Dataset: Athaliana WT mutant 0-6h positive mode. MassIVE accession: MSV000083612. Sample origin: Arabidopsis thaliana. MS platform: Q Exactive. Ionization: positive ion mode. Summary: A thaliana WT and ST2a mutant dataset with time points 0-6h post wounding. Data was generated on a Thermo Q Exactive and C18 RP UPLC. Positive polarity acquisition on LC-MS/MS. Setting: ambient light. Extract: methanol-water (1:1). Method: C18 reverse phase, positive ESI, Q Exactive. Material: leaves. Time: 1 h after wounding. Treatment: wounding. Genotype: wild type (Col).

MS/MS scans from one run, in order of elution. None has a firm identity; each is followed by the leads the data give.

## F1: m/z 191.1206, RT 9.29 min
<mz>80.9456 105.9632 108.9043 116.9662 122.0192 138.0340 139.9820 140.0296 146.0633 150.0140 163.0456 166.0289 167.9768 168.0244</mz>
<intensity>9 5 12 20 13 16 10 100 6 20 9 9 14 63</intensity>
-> Tentative composition C8H19N2OS+. Another ion of the same compound would help confirm this. Much of the strong signal is not assigned to this ion.

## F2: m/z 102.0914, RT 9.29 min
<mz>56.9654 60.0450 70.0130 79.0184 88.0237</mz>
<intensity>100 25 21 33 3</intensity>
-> Tentative composition C5H12NO+. This spectrum alone may not be enough to confirm it. Much of the strong signal is not assigned to this ion.

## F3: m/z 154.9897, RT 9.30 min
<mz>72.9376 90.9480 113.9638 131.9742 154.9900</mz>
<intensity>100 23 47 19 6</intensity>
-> Likely inorganic or metal-containing ion.

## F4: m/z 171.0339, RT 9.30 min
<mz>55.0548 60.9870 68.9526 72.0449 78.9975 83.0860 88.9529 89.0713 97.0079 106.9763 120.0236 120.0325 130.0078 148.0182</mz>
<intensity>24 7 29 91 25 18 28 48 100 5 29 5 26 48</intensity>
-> By mass alone: 55.0548 C4H7+. Formula: undetermined. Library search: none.

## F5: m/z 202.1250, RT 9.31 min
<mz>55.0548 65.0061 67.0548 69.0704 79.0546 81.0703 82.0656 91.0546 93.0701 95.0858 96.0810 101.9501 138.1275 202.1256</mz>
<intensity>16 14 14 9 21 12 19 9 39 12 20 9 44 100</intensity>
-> [M+H]+ of C10H19NOS; best candidate, uncertain: 9-methanesulfinylnonanenitrile, C[S+]([O-])CCCCCCCCC#N. Likely class: Sulfoxides.
Fragment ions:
- 202.1256 C10H20NOS+ precursor
- 138.1275 C9H16N+
- 96.0810 C6H10N+
- 95.0858 C7H11+
- 93.0701 C7H9+
- 91.0546 C7H7+
- 82.0656 C5H8N+
- 81.0703 C6H9+
- 79.0546 C6H7+
- 69.0704 C5H9+
- 67.0548 C5H7+
- 65.0061 CH5OS+
- 55.0548 C4H7+
Candidates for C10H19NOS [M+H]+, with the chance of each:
- 9-methanesulfinylnonanenitrile, C[S+]([O-])CCCCCCCCC#N 0.66
- other 0.34

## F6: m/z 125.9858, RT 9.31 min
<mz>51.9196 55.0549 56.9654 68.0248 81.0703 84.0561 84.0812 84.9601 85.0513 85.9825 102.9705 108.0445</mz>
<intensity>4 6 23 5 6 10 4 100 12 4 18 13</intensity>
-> Likely calcium adduct ion: CaC3H4NO2+.

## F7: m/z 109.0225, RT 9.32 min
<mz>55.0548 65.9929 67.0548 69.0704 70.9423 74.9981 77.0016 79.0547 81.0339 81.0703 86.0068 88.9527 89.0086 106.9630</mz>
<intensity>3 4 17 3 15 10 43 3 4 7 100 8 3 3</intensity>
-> Formula: undetermined. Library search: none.

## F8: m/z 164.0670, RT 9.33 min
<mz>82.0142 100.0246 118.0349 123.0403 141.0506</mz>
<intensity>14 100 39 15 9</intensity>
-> Likely magnesium adduct ion: MgC6H10N3O+.

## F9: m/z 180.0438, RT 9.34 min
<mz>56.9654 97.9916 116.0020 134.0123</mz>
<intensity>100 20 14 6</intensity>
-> Likely calcium adduct ion: CaC6H10N3O+.

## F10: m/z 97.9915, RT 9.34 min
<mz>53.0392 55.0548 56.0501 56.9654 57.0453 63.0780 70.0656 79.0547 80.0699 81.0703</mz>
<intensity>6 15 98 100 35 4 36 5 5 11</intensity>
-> Formula: undetermined. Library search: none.

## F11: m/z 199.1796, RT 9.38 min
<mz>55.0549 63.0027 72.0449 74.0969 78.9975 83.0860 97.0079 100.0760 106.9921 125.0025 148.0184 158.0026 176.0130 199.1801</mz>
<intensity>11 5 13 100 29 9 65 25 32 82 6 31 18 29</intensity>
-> Ion C11H23N2O+, likely [M+H]+ of C11H22N2O; structure open. Much of the strong signal is not assigned to this ion.

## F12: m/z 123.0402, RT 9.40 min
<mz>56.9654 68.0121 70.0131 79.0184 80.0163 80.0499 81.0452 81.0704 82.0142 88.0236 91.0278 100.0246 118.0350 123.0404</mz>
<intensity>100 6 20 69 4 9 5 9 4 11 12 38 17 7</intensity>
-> Formula: undetermined. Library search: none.

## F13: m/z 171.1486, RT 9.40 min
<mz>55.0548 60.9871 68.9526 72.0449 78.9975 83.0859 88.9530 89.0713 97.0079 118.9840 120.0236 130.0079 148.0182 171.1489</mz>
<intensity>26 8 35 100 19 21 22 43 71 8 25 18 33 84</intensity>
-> [M+H]+ of C9H18N2O; best candidate, uncertain: 3-Cyclohexyl-1,1-dimethylurea, CN(C)C(=O)NC1CCCCC1.

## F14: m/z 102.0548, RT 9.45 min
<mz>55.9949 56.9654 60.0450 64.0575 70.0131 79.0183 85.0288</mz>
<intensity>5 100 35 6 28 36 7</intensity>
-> Ion C4H8NO2+, likely [M+H]+ of C4H7NO2; structure open. Much of the strong signal is not assigned to this ion.

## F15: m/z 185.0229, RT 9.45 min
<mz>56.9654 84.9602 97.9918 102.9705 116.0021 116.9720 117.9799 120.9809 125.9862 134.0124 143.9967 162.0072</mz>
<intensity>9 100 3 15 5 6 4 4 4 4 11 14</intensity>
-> Likely calcium adduct ion: CaC5H9N2O3+.

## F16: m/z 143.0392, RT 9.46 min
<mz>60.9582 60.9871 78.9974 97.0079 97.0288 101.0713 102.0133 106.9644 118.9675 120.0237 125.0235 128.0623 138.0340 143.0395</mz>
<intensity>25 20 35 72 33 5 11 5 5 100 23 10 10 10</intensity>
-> Formula: undetermined. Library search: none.

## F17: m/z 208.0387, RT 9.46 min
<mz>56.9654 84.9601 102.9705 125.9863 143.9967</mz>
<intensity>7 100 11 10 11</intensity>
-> Likely inorganic or metal-containing ion.

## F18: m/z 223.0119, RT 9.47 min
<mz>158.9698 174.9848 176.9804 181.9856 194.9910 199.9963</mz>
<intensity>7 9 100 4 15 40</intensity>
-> Likely metal adduct ion.

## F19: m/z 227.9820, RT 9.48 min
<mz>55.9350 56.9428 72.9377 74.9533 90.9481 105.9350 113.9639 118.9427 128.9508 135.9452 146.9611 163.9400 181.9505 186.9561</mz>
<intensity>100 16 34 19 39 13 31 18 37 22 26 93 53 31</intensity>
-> Likely inorganic or metal-containing ion.

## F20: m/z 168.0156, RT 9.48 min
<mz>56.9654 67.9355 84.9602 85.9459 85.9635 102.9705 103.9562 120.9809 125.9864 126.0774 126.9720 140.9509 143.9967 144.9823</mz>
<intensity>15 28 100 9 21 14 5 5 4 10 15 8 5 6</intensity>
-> Likely inorganic or metal-containing ion.

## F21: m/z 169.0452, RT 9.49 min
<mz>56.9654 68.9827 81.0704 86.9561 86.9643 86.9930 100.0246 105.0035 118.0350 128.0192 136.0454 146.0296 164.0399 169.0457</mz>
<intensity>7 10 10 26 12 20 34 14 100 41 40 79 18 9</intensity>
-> Likely magnesium adduct ion: MgC5H9N2O3+. A better scan would help confirm this.

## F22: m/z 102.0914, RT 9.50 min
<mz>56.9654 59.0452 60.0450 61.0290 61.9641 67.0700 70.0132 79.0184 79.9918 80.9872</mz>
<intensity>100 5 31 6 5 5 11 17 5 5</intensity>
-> Mass differences fit C3H6 to 60.0450. By mass alone: 60.0450 C2H6NO+. Formula: undetermined. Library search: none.

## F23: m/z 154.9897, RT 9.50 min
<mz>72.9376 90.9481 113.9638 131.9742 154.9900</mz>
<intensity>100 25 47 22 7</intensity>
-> Likely inorganic or metal-containing ion.

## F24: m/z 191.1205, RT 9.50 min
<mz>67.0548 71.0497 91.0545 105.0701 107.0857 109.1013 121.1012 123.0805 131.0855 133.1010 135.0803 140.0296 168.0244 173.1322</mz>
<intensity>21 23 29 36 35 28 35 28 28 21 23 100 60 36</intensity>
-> Tentative composition C8H19N2OS+. Another ion of the same compound would help confirm this. Much of the strong signal is not assigned to this ion.

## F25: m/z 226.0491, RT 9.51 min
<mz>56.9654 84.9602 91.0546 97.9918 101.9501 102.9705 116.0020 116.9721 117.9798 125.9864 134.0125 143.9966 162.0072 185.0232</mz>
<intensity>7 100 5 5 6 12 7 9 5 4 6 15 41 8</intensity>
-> Likely inorganic or metal-containing ion.

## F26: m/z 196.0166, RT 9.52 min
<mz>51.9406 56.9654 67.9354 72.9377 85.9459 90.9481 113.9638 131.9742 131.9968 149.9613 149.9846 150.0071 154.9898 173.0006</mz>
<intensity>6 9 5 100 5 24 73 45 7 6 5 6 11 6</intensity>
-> Likely inorganic or metal-containing ion.

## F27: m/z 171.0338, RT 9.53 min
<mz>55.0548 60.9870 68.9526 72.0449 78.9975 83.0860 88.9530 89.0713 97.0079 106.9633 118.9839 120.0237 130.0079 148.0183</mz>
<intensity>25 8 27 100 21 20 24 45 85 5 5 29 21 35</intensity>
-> By mass alone: 55.0548 C4H7+. Formula: undetermined. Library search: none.

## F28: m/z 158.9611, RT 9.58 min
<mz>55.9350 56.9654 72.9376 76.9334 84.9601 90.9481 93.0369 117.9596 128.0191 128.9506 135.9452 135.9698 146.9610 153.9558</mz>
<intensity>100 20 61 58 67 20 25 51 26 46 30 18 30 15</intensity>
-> Likely inorganic or metal-containing ion.

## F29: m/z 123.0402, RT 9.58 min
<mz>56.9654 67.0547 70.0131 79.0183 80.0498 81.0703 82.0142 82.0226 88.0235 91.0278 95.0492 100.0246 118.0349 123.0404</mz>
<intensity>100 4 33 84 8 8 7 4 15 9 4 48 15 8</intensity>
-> Formula: undetermined. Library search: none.
